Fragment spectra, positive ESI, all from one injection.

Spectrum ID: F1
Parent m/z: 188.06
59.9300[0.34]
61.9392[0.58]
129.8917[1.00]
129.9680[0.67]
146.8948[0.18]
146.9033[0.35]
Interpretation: Likely inorganic or metal-containing ion. (p = 0.80). Observed at 17.9 min.

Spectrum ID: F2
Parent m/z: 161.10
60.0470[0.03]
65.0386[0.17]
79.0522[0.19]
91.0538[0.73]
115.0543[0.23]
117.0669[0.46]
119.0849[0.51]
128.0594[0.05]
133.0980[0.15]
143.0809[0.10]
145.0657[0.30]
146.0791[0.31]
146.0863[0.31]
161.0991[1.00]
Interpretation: No annotation. Observed at 17.9 min.

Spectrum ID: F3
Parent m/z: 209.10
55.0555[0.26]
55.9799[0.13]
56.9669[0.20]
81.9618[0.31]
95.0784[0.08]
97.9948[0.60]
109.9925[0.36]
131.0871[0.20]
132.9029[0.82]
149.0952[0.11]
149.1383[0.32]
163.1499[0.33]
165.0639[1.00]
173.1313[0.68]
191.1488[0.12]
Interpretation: Likely inorganic or metal-containing ion. This scan alone may not settle the call. (p = 0.78). Observed at 17.9 min.

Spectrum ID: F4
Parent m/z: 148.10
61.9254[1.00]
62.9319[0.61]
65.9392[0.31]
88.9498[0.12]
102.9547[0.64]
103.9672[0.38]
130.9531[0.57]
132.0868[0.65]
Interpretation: Likely inorganic or metal-containing ion. This scan alone may not settle the call. (p = 0.78). Observed at 17.9 min.

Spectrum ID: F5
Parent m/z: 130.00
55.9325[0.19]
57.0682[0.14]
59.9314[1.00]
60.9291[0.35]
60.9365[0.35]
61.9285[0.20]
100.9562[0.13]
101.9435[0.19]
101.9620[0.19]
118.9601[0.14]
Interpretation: Likely inorganic or metal-containing ion. (p = 0.80). Observed at 17.9 min.

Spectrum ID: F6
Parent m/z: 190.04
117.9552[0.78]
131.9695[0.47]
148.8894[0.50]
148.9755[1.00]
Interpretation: Likely inorganic or metal-containing ion. This scan alone may not settle the call. (p = 0.78). Observed at 17.9 min.

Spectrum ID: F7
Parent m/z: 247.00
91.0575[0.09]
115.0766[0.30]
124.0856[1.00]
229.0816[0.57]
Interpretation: Likely inorganic or metal-containing ion. This scan alone may not settle the call. (p = 0.78). Observed at 17.9 min.

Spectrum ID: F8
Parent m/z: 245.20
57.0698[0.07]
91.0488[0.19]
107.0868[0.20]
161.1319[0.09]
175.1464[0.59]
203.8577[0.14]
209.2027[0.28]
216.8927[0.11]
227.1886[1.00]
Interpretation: Likely inorganic or metal-containing ion. This scan alone may not settle the call. (p = 0.78). Observed at 17.9 min.

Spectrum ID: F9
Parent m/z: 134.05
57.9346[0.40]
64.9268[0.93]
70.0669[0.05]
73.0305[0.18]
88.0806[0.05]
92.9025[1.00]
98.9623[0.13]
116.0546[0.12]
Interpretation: Likely inorganic or metal-containing ion. (p = 0.80). Observed at 17.9 min.

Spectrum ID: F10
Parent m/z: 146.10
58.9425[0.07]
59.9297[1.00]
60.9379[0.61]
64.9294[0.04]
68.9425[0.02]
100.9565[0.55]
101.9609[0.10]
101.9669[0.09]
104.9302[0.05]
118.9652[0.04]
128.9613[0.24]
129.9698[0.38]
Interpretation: Likely inorganic or metal-containing ion. (p = 0.80). Observed at 17.9 min.

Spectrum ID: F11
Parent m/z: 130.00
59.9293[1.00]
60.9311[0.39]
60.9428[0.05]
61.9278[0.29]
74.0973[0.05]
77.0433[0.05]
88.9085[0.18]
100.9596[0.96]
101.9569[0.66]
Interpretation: Likely inorganic or metal-containing ion. (p = 0.80). Observed at 17.9 min.

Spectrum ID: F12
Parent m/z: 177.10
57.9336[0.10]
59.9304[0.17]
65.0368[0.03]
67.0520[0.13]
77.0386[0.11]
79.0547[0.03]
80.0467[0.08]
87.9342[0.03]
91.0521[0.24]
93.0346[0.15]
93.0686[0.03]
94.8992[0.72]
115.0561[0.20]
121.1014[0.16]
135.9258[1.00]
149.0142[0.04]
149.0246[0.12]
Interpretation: Unknown. Observed at 17.9 min.

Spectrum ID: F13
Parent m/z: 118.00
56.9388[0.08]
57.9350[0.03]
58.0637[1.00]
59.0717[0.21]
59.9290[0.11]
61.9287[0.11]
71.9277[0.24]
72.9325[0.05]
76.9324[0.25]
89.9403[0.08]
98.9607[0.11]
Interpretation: Likely inorganic or metal-containing ion. This scan alone may not settle the call. (p = 0.78). Observed at 17.9 min.

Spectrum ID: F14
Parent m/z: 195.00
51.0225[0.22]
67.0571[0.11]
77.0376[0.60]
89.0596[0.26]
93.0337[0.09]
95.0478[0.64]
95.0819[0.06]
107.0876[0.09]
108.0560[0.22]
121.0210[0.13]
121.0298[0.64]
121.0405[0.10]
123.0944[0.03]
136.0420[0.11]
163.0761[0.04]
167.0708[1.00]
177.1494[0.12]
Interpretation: No annotation. Observed at 17.9 min.

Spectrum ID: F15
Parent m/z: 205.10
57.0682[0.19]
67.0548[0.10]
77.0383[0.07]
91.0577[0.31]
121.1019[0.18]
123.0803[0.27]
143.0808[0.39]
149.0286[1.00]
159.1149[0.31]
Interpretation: Unknown. Observed at 17.9 min.

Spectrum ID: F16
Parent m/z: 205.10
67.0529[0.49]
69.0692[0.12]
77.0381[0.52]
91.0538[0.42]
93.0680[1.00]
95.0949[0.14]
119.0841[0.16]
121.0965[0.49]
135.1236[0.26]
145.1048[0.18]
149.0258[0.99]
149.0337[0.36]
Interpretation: Unassigned. Observed at 17.9 min.

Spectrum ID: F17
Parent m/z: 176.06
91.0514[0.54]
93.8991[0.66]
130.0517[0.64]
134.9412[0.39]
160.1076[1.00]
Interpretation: Likely inorganic or metal-containing ion. This scan alone may not settle the call. (p = 0.78). Observed at 17.9 min.

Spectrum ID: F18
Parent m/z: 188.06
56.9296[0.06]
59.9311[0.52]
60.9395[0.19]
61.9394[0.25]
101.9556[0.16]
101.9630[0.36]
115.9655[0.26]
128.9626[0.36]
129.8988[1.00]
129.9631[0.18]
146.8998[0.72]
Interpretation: Likely inorganic or metal-containing ion. (p = 0.80). Observed at 17.9 min.

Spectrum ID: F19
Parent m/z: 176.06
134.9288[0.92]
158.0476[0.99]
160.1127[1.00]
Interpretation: Likely inorganic or metal-containing ion. This scan alone may not settle the call. (p = 0.78). Observed at 17.9 min.

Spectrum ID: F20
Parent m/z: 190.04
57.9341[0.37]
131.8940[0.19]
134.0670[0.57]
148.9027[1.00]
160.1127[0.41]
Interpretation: Likely inorganic or metal-containing ion. This scan alone may not settle the call. (p = 0.78). Observed at 17.9 min.

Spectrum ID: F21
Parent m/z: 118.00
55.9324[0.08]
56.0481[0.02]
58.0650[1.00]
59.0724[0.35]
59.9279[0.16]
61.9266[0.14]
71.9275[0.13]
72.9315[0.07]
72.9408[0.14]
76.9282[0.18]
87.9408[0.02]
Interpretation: Likely inorganic or metal-containing ion. This scan alone may not settle the call. (p = 0.78). Observed at 17.9 min.

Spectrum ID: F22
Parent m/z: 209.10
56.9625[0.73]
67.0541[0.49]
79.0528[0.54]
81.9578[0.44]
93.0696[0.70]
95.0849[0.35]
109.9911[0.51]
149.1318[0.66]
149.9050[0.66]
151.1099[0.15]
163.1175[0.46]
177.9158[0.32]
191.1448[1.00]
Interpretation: Likely inorganic or metal-containing ion. This scan alone may not settle the call. (p = 0.78). Observed at 17.9 min.

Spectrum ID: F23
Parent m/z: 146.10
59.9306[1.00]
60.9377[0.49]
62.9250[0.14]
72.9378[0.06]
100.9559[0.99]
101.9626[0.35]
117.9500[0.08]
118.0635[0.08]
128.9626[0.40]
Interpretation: Likely inorganic or metal-containing ion. (p = 0.80). Observed at 17.9 min.

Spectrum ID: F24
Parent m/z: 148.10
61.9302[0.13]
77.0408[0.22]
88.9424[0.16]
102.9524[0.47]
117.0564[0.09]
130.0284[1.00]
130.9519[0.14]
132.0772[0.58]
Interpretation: Likely inorganic or metal-containing ion. This scan alone may not settle the call. (p = 0.78). Observed at 17.9 min.

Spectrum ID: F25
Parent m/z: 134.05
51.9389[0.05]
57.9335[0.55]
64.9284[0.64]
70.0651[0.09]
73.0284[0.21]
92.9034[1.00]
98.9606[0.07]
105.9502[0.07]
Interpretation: Likely inorganic or metal-containing ion. (p = 0.80). Observed at 17.9 min.

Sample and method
Species: Mus musculus
Acquired on: ABI Sciex 5600 TripleTOF
Treatment: untreated control
Genotype: wild type
Material: serum
Sample: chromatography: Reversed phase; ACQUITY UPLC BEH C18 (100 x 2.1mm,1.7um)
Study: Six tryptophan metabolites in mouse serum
